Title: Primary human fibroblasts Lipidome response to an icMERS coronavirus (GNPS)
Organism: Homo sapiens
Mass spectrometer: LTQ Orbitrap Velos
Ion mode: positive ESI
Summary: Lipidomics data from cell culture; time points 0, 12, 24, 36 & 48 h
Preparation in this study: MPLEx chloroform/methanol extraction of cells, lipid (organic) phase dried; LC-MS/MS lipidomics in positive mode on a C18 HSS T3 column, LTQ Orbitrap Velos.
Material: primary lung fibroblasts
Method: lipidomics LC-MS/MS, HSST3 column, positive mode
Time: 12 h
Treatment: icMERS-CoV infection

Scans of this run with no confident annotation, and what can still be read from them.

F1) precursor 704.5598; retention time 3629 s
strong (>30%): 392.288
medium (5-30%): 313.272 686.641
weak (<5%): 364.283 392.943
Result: Tentative composition C39H79NO7P+.

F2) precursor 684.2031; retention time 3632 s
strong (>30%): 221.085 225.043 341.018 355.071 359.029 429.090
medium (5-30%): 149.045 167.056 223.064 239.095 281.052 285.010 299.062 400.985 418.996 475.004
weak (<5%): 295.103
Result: Likely siloxane background ion. (p = 0.95)

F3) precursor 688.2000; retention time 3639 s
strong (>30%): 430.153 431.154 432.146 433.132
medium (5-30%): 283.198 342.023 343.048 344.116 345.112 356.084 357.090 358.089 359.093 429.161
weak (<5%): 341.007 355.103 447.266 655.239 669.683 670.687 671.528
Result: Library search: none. Tentative formulas, best first: C36H34NO13+ (87% of fragment height).

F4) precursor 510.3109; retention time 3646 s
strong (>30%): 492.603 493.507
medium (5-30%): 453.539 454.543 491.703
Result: Composition C33H40N3O2+; not identified further. A better scan would help confirm this.

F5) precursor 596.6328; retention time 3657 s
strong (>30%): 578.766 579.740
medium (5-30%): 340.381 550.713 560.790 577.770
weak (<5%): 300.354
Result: Likely inorganic or metal-containing ion. (p = 0.80)

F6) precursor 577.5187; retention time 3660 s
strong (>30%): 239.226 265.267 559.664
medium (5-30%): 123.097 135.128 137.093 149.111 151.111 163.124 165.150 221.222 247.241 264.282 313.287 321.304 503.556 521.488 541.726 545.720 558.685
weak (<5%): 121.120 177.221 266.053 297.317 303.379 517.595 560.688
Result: Composition C37H69O4+; not identified further. A better scan would help confirm this.

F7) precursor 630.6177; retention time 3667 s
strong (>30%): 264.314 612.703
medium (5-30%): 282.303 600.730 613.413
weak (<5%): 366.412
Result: Likely inorganic or metal-containing ion. (p = 0.80)

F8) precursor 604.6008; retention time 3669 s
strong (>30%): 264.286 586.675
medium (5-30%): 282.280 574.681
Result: Tentative composition C40H78NO2+. A better scan would help confirm this. Much of the strong signal is not assigned to this ion.

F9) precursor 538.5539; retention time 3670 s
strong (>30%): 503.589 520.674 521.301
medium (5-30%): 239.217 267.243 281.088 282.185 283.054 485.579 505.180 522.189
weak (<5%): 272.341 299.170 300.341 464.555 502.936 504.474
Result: Tentative composition C35H72NO2+. A better scan would help confirm this. Much of the strong signal is not assigned to this ion.

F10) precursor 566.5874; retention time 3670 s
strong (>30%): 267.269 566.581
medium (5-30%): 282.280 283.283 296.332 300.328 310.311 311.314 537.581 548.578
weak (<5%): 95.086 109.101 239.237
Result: Likely formula C37H75NO2 ([M+H]+, ion C37H76NO2+). A better scan would help confirm this. (p = 0.77).
Annotated peaks: 566.581 precursor | 548.578 C37H74NO+ (H2O lost) | 310.311 C20H40NO+ | 300.328 C19H42NO+ | 296.332 C20H42N+ | 282.280 C18H36NO+ | 267.269 C18H35O+ | 95.086 C7H11+

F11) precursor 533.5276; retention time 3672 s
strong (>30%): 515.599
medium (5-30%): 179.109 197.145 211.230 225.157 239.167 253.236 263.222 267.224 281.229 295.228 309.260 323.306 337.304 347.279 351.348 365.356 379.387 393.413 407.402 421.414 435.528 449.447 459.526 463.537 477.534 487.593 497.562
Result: Composition C36H69O2+; not identified further. A better scan would help confirm this. Much of the strong signal is not assigned to this ion.

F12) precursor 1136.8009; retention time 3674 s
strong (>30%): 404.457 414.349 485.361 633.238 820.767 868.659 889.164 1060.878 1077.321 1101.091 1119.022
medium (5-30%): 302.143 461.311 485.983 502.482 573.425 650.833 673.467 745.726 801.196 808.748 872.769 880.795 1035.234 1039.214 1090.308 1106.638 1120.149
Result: Tentative composition C60H114NO18+. Another ion of the same compound would help confirm this.

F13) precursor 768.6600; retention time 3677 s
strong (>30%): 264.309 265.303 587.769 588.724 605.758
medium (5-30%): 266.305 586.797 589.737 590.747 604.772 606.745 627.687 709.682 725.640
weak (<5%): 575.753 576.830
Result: Tentative composition C46H88NO7+. The selected precursor is its M+2 isotope peak.

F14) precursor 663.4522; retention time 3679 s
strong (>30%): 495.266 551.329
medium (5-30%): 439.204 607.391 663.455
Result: [M+H]+ of C42H63O4P; probably Tris(2,4-di-tert-butylphenyl)phosphate, CC(C)(C)c1ccc(OP(=O)(Oc2ccc(C(C)(C)C)cc2C(C)(C)C)Oc2ccc(C(C)(C)C)cc2C(C)(C)C)c(C(C)(C)C)c1 or a near isomer. Class: Organic phosphoric acids and derivatives. (p = 0.75).
Candidates for C42H63O4P [M+H]+, with the chance of each: 40% Tris(2,4-di-tert-butylphenyl)phosphate, CC(C)(C)c1ccc(OP(=O)(Oc2ccc(C(C)(C)C)cc2C(C)(C)C)Oc2ccc(C(C)(C)C)cc2C(C)(C)C)c(C(C)(C)C)c1 | 4% tris(3,5-ditert-butylphenyl) phosphate, CC(C)(C)c1cc(OP(=O)(Oc2cc(C(C)(C)C)cc(C(C)(C)C)c2)Oc2cc(C(C)(C)C)cc(C(C)(C)C)c2)cc(C(C)(C)C)c1 | 56% something else
Annotated peaks: 663.455 precursor | 607.391 C38H56O4P+ (C4H8 lost) | 551.329 C34H48O4P+ | 495.266 C30H40O4P+ | 439.204 C26H32O4P+

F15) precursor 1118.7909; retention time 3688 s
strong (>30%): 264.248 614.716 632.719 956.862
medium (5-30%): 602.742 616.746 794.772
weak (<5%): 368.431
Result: Composition C60H112NO17+; not identified further. A better scan would help confirm this. Much of the strong signal is not assigned to this ion.
